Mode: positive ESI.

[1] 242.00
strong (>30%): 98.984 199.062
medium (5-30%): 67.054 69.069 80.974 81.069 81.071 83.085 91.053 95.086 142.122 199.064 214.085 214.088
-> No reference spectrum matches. Formula: undetermined. It comes off at 12.6 min.

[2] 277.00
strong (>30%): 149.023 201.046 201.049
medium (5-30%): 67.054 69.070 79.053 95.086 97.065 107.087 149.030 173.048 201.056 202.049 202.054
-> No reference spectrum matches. Formula: undetermined. Fragments with one fitting formula: 69.070 C5H9+. It comes off at 12.6 min.

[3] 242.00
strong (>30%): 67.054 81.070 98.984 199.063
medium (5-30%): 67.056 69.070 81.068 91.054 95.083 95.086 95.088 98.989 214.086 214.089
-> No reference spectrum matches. Formula: undetermined. It comes off at 12.7 min.

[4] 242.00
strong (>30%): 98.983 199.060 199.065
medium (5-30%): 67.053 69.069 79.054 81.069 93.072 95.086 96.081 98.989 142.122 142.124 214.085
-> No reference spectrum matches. Formula: undetermined. It comes off at 12.6 min.

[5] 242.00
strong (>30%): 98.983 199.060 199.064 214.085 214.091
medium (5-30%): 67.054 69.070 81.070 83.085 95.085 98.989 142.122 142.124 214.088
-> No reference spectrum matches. Formula: undetermined. It comes off at 12.6 min.

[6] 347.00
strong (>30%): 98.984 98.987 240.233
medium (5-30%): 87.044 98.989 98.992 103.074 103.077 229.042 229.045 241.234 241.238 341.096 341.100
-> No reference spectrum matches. Formula: undetermined. Fragments with one fitting formula: 87.044 C4H7O2+. It comes off at 12.7 min.

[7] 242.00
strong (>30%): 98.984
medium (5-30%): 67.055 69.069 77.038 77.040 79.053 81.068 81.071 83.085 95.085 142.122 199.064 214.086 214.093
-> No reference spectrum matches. Formula: undetermined. It comes off at 12.6 min.

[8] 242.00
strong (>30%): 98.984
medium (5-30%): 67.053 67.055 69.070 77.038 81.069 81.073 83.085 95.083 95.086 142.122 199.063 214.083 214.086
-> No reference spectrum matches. Formula: undetermined. It comes off at 12.6 min.

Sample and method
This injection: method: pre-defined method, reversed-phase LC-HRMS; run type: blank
Keywords: Network
